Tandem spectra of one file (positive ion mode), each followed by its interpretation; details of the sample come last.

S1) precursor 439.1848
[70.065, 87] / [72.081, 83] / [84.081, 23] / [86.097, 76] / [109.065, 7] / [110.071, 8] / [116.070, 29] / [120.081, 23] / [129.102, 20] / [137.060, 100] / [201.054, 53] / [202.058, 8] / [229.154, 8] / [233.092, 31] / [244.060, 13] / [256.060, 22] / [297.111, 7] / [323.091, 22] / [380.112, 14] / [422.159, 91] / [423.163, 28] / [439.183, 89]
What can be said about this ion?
Likely formula C24H26N2O6 ([M+H]+, ion C24H27N2O6+). This scan alone may not settle the call. Confidence 0.78. Retention 159 s.
Peaks:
- 70.065 = C4H8N+
- 72.081 = C4H10N+
- 84.081 = C5H10N+
- 86.097 = C5H12N+
- 109.065 = C7H9O+
- 116.070 = C5H10NO2+
- 120.081 = C8H10N+
- 129.102 = C6H13N2O+
- 137.060 = C8H9O2+
- 201.054 = C12H9O3+
- 233.092 = C12H13N2O3+
- 244.060 = C13H10NO4+ (C11H17NO2 lost)
- 256.060 = C14H10NO4+ (C10H17NO2 lost)
- 297.111 = C18H17O4+ (C6H10N2O2 lost)
- 323.091 = C19H15O5+ (C5H12N2O lost)
- 380.112 = C21H18NO6+ (C3H9N lost)
- 422.159 = C24H24NO6+ (NH3 lost)
- 439.183 = C24H27N2O6+ (precursor)

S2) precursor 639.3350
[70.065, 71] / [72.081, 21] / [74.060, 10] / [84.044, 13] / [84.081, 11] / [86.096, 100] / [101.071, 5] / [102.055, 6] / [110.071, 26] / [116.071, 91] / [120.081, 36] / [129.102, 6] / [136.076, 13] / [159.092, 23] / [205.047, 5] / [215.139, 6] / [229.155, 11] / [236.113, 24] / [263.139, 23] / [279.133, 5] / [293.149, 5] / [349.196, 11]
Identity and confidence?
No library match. No confident formula. Small ions: 120.081 C8H10N+, 116.071 C5H10NO2+, 102.055 C4H8NO2+, 101.071 C4H9N2O+, 86.096 C5H12N+, 84.081 C5H10N+, 84.044 C4H6NO+, 74.060 C3H8NO+, 72.081 C4H10N+, 70.065 C4H8N+. Commonly read as 120.081 (phenylalanine immonium), 86.096 (leucine or isoleucine immonium), 70.065 (proline immonium), though other structures fit. Retention 160 s.

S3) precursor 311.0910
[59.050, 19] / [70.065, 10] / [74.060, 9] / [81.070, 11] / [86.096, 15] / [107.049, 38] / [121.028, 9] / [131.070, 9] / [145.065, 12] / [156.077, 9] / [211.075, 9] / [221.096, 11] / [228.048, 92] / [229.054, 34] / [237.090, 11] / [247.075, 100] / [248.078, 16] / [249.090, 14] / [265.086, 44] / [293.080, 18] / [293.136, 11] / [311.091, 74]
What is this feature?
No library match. No confident formula. Neutral losses: H2O to 293.080, CH2O2 to 265.086, CH2O2 + H2O to 247.075, C2H2O3 to 237.090. Small ions: 86.096 C5H12N+, 81.070 C6H9+, 74.060 C3H8NO+, 70.065 C4H8N+, 59.050 C3H7O+. Retention 161 s.

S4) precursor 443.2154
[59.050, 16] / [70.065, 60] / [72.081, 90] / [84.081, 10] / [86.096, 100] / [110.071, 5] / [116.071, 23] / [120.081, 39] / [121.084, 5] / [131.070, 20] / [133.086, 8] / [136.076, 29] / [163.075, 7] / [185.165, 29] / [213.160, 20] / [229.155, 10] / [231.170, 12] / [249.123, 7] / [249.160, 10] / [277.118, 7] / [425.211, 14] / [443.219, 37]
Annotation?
Ion formula C24H31N2O6+; adduct and structure open. This scan alone may not settle the call. Confidence 0.90. Retention 160 s.
Peaks:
- 59.050 = C3H7O+
- 70.065 = C4H8N+
- 72.081 = C4H10N+
- 84.081 = C5H10N+
- 86.096 = C5H12N+
- 116.071 = C5H10NO2+
- 120.081 = C8H10N+
- 131.070 = C6H11O3+
- 136.076 = C8H10NO+
- 163.075 = C10H11O2+
- 185.165 = C10H21N2O+
- 213.160 = C11H21N2O2+
- 229.155 = C11H21N2O3+
- 231.170 = C11H23N2O3+
- 249.123 = C13H17N2O3+ (C11H14O3 lost)
- 249.160 = C14H21N2O2+ (C10H10O4 lost)
- 277.118 = C14H17N2O4+ (C10H14O2 lost)
- 443.219 = C24H31N2O6+ (precursor)

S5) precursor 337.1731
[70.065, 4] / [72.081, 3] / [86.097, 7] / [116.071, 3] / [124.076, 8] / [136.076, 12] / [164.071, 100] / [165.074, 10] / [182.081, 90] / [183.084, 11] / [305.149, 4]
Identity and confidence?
Best ion formula, uncertain: C17H25N2O5+. This scan alone may not settle the call. Confidence 0.64. Retention 159 s.
Peaks:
- 86.097 = C5H12N+
- 124.076 = C7H10NO+
- 136.076 = C8H10NO+
- 164.071 = C9H10NO2+ (C8H15NO3 lost)
- 182.081 = C9H12NO3+ (C8H13NO2 lost)

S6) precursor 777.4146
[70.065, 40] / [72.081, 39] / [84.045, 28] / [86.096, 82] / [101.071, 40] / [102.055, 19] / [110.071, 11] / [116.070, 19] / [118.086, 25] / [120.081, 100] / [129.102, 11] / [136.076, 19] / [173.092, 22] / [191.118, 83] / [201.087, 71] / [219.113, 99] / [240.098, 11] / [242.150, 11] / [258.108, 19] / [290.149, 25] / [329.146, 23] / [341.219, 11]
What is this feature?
Likely formula C36H56N8O11 ([M+H]+, ion C36H57N8O11+). Confidence 0.73. Retention 158 s.
Peaks:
- 70.065 = C4H8N+
- 72.081 = C4H10N+
- 84.045 = C4H6NO+
- 86.096 = C5H12N+
- 101.071 = C4H9N2O+
- 102.055 = C4H8NO2+
- 110.071 = C5H8N3+
- 116.070 = C5H10NO2+
- 118.086 = C5H12NO2+
- 120.081 = C8H10N+
- 129.102 = C6H13N2O+
- 136.076 = C8H10NO+
- 173.092 = C7H13N2O3+
- 191.118 = C11H15N2O+
- 219.113 = C12H15N2O2+
- 242.150 = C11H20N3O3+
- 258.108 = C10H16N3O5+
- 290.149 = C15H20N3O3+

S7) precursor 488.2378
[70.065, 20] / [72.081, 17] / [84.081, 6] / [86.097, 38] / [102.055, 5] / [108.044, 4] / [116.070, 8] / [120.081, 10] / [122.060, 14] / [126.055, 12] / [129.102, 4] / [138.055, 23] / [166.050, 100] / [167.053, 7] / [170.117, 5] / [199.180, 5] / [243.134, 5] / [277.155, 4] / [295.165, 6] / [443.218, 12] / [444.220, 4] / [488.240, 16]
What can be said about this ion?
Best ion formula, uncertain: C25H34N3O7+. Another ion of the same compound would help confirm this. Confidence 0.61. Retention 159 s.
Peaks:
- 70.065 = C4H8N+
- 72.081 = C4H10N+
- 84.081 = C5H10N+
- 86.097 = C5H12N+
- 102.055 = C4H8NO2+
- 116.070 = C5H10NO2+
- 120.081 = C8H10N+
- 122.060 = C7H8NO+
- 126.055 = C6H8NO2+
- 129.102 = C6H13N2O+
- 138.055 = C7H8NO2+
- 166.050 = C8H8NO3+
- 170.117 = C9H16NO2+
- 199.180 = C11H23N2O+
- 243.134 = C11H19N2O4+
- 295.165 = C15H23N2O4+ (C10H11NO3 lost)
- 443.218 = C24H31N2O6+ (CH3NO lost)
- 488.240 = C25H34N3O7+ (precursor)

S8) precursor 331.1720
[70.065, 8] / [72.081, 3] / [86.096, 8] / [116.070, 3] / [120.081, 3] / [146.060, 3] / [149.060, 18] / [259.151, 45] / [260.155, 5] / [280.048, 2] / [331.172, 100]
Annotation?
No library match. No confident formula. Small ions: 120.081 C8H10N+, 116.070 C5H10NO2+, 86.096 C5H12N+, 72.081 C4H10N+, 70.065 C4H8N+. Commonly read as 86.096 (leucine or isoleucine immonium), 70.065 (proline immonium), though other structures fit. Retention 160 s.

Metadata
Sample origin: Mus musculus
MS platform: Q Exactive
Sample: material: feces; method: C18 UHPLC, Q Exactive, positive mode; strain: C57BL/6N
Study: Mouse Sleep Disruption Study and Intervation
Tags: Sleep Disruption
